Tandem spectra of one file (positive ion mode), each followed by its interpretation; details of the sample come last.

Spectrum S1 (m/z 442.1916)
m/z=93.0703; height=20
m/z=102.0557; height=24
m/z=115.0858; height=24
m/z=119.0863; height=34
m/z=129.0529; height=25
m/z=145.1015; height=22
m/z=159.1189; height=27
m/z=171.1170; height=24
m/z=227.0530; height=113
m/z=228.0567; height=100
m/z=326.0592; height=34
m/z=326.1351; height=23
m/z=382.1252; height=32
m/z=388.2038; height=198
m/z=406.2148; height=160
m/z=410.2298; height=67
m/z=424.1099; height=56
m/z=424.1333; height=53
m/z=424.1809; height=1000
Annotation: Losses from the precursor: H2O to 424.1809, HCl to 406.2148. Formula: undetermined. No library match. Elutes at 540 s.

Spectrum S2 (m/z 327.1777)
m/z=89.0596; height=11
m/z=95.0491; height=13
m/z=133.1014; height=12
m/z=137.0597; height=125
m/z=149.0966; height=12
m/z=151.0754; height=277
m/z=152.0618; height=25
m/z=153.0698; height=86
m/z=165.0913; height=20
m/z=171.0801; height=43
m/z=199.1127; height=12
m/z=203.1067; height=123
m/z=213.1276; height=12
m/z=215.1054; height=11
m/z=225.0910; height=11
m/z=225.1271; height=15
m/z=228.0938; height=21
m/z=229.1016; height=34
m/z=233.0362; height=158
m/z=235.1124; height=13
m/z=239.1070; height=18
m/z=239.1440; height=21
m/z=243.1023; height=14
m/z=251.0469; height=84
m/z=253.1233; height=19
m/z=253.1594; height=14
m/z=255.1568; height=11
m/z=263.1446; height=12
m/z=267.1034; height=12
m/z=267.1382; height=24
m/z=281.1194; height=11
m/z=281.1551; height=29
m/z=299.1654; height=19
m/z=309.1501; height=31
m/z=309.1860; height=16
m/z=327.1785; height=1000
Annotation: Fragments with one fitting formula: 171.0801 C12H11O+. Formula: undetermined. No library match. Elutes at 668 s.

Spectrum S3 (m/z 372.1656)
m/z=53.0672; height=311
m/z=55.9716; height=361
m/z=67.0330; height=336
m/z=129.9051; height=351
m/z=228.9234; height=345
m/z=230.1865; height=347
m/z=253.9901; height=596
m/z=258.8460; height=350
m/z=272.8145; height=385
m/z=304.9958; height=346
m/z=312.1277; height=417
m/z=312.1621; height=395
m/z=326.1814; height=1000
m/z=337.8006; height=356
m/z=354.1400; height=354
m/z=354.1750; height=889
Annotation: Ion formula C17H26NO8+; adduct and structure open. This ion alone may not settle the call. Elutes at 669 s.

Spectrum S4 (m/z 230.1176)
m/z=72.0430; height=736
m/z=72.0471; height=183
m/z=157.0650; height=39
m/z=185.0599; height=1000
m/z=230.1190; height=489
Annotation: Ion formula probably C14H16NO2+. This scan alone may not settle the call. Elutes at 804 s.
Peaks: m/z 185.0599 C12H9O2+ (C2H7N lost); m/z 230.1190 precursor

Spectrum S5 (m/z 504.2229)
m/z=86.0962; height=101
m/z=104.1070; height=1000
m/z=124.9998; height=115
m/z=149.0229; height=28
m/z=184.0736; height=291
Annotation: Ion formula probably C26H34NO9+. This ion alone may not settle the call. Elutes at 1044 s.
Peaks: m/z 184.0736 C9H12O4+•

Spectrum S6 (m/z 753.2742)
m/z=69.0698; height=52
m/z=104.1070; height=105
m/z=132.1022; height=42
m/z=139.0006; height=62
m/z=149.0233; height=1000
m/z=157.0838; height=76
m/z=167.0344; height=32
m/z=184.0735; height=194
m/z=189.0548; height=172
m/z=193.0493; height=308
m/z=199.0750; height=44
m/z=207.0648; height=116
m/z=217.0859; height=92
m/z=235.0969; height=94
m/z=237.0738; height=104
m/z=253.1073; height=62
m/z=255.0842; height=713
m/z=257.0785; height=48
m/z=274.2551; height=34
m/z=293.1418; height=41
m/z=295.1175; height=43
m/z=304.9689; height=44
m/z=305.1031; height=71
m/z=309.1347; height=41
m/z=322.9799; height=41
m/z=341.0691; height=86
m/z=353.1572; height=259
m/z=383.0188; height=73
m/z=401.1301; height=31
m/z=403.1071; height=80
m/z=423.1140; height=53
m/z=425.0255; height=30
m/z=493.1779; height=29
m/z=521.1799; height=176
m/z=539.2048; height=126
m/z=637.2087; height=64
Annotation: Fragments with one fitting formula: 104.1070 C5H14NO+, 69.0698 C5H9+. Formula: undetermined. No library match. Elutes at 1105 s.

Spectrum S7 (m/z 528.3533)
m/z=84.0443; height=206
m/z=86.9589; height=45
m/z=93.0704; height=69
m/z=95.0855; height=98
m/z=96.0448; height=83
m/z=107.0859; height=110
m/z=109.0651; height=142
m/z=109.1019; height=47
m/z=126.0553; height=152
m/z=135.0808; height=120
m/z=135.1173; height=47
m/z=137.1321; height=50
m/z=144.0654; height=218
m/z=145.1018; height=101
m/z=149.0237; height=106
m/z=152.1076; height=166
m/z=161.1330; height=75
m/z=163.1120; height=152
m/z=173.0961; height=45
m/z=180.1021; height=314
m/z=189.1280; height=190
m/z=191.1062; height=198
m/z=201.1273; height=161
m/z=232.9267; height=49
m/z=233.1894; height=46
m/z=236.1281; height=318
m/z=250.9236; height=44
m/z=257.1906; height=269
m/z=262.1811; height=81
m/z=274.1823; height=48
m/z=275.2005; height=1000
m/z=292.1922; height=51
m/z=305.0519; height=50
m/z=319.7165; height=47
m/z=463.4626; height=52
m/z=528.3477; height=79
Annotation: Ion formula probably C28H50NO8+. Elutes at 1137 s.
Peaks: m/z 84.0443 C4H6NO+; m/z 93.0704 C7H9+; m/z 95.0855 C7H11+; m/z 96.0448 C5H6NO+; m/z 107.0859 C8H11+; m/z 109.0651 C7H9O+; m/z 109.1019 C8H13+; m/z 126.0553 C6H8NO2+; m/z 135.0808 C9H11O+; m/z 135.1173 C10H15+; m/z 137.1321 C10H17+; m/z 144.0654 C6H10NO3+; m/z 145.1018 C11H13+; m/z 149.0237 C8H5O3+; m/z 152.1076 C9H14NO+; m/z 161.1330 C12H17+; m/z 163.1120 C11H15O+; m/z 173.0961 C12H13O+; m/z 180.1021 C10H14NO2+; m/z 189.1280 C13H17O+; m/z 191.1062 C12H15O2+; m/z 201.1273 C14H17O+; m/z 233.1894 C16H25O+; m/z 236.1281 C13H18NO3+; m/z 257.1906 C18H25O+; m/z 262.1811 C16H24NO2+; m/z 275.2005 C18H27O2+; m/z 528.3477 precursor

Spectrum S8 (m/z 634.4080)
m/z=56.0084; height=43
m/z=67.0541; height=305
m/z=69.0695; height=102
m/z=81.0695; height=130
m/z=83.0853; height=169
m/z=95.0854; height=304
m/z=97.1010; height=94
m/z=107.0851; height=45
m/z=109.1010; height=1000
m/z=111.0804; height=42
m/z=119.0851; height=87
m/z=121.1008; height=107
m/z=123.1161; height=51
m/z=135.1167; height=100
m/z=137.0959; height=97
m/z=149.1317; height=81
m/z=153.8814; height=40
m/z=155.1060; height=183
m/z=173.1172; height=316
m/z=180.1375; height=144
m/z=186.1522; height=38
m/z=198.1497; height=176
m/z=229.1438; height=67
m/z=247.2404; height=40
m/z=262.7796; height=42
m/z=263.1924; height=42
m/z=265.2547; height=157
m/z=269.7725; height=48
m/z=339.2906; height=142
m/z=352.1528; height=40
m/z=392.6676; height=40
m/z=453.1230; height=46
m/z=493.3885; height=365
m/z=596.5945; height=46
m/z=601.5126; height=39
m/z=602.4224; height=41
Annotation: Ion formula probably C32H61NO9P+. Elutes at 1199 s.
Peaks: m/z 67.0541 C5H7+; m/z 69.0695 C5H9+; m/z 81.0695 C6H9+; m/z 83.0853 C6H11+; m/z 95.0854 C7H11+; m/z 97.1010 C7H13+; m/z 107.0851 C8H11+; m/z 109.1010 C8H13+; m/z 111.0804 C7H11O+; m/z 119.0851 C9H11+; m/z 121.1008 C9H13+; m/z 123.1161 C9H15+; m/z 135.1167 C10H15+; m/z 137.0959 C9H13O+; m/z 149.1317 C11H17+; m/z 155.1060 C9H15O2+; m/z 173.1172 C9H17O3+; m/z 180.1375 C11H18NO+; m/z 198.1497 C11H20NO2+; m/z 229.1438 C12H21O4+; m/z 352.1528 C14H27NO7P+; m/z 493.3885 C30H53O5+

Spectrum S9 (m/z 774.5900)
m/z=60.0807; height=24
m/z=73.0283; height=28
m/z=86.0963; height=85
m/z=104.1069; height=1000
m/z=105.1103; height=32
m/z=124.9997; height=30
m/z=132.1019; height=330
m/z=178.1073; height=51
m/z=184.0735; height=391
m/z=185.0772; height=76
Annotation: Fragments with one fitting formula: 132.1019 C6H14NO2+, 104.1069 C5H14NO+, 86.0963 C5H12N+. Formula: undetermined. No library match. Elutes at 1257 s.

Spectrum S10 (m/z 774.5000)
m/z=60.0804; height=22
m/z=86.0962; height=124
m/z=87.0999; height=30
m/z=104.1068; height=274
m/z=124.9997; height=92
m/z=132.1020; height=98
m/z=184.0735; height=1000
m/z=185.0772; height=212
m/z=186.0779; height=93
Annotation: Fragments with one fitting formula: 132.1020 C6H14NO2+, 104.1068 C5H14NO+, 86.0962 C5H12N+. Formula: undetermined. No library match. Elutes at 1265 s.

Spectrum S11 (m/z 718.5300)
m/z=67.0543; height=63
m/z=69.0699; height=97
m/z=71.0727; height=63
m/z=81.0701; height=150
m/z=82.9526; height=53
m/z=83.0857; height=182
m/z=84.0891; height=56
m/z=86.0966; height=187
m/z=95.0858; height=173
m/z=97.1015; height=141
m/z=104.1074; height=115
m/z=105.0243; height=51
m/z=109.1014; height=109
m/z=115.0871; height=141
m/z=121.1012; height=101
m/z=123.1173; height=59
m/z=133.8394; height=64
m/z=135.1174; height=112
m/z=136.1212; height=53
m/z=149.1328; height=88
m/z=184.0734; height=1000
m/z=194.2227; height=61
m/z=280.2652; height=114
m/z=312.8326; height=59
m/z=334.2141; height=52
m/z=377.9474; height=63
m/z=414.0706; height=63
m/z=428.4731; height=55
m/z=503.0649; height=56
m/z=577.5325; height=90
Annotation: Fragments with one fitting formula: 149.1328 C11H17+, 121.1012 C9H13+, 109.1014 C8H13+, 104.1074 C5H14NO+, 97.1015 C7H13+, 95.0858 C7H11+, 86.0966 C5H12N+, 83.0857 C6H11+, 81.0701 C6H9+, 69.0699 C5H9+, 67.0543 C5H7+. Formula candidates: C39H78NO6P2+, score 0.35. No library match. Elutes at 1286 s.

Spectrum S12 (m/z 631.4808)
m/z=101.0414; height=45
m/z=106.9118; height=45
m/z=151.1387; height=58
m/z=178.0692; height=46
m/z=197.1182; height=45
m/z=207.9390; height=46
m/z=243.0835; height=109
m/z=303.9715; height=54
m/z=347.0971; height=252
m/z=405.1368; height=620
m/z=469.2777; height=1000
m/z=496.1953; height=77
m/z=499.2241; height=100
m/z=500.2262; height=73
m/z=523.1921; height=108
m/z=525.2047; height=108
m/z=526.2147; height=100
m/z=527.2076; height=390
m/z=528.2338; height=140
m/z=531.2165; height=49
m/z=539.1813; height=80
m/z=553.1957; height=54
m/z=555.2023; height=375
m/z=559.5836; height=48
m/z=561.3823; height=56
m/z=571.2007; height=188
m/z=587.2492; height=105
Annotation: Ion formula C34H68N2O6P+; adduct and structure open. This scan alone may not settle the call. Much of the strong signal is not assigned to this ion. Elutes at 1287 s.

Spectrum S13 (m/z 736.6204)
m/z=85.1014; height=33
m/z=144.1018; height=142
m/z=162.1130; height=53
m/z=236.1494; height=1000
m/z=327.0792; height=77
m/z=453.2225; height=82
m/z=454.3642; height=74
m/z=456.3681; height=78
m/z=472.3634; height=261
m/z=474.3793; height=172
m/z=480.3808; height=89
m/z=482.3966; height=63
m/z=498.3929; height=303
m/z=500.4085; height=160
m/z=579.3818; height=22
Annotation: Fragments with one fitting formula: 144.1018 C7H14NO2+. Formula candidates: C41H87NO7P+, score 0.35. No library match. Elutes at 1442 s.

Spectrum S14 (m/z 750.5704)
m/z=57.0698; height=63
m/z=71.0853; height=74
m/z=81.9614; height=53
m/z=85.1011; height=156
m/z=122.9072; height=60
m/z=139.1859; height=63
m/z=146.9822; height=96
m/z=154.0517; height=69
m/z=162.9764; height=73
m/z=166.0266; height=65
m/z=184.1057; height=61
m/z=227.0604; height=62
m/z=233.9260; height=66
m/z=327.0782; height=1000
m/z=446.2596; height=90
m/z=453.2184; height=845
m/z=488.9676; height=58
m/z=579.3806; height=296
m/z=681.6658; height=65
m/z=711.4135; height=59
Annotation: Fragments with one fitting formula: 85.1011 C6H13+, 71.0853 C5H11+, 57.0698 C4H9+. Formula: undetermined. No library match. Elutes at 1460 s.

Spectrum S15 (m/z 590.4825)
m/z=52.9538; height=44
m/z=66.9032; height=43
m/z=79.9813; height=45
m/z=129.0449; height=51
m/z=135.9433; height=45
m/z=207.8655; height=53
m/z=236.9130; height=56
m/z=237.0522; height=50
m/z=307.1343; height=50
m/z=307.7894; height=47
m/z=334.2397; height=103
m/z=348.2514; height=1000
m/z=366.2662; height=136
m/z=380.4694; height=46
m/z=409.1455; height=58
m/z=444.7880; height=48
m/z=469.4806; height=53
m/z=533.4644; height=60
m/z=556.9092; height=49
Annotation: Ion formula probably C33H68NO5S+. This scan alone may not settle the call. Elutes at 1472 s.

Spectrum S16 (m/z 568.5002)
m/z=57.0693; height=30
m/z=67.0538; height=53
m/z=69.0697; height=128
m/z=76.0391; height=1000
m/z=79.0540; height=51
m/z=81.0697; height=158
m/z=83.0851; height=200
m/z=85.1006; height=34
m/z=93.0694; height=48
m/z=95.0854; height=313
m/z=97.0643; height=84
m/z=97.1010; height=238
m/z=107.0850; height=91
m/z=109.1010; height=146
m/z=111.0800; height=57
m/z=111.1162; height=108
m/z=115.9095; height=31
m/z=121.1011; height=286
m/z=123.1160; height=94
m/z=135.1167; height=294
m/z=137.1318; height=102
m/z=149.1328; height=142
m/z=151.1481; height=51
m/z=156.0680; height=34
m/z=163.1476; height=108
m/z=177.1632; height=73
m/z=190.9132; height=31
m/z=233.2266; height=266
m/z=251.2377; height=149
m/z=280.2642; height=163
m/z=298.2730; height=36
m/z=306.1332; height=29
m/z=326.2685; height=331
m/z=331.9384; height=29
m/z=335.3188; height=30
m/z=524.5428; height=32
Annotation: Fragments with one fitting formula: 163.1476 C12H19+, 151.1481 C11H19+, 149.1328 C11H17+, 135.1167 C10H15+, 121.1011 C9H13+, 111.0800 C7H11O+, 109.1010 C8H13+, 97.1010 C7H13+, 97.0643 C6H9O+, 95.0854 C7H11+, 83.0851 C6H11+, 81.0697 C6H9+, 79.0540 C6H7+, 76.0391 C2H6NO2+, 69.0697 C5H9+, 67.0538 C5H7+. Formula: undetermined. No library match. Elutes at 1473 s.

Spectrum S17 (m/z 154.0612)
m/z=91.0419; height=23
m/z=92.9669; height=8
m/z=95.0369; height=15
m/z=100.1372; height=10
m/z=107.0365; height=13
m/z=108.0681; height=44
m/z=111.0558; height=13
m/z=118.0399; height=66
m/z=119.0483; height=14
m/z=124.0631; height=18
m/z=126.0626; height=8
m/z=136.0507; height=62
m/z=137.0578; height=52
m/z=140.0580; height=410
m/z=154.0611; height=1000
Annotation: Ion formula C6H8N3O2+; adduct and structure open. Elutes at 1578 s.

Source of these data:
Source given for the study: environmental samples
Instrument: Q Exactive
Preparation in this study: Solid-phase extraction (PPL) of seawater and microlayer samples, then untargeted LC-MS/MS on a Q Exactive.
Extract: solid-phase extraction (PPL)
Material: total organic matter
Setting: seaspray mesocosm
Dataset: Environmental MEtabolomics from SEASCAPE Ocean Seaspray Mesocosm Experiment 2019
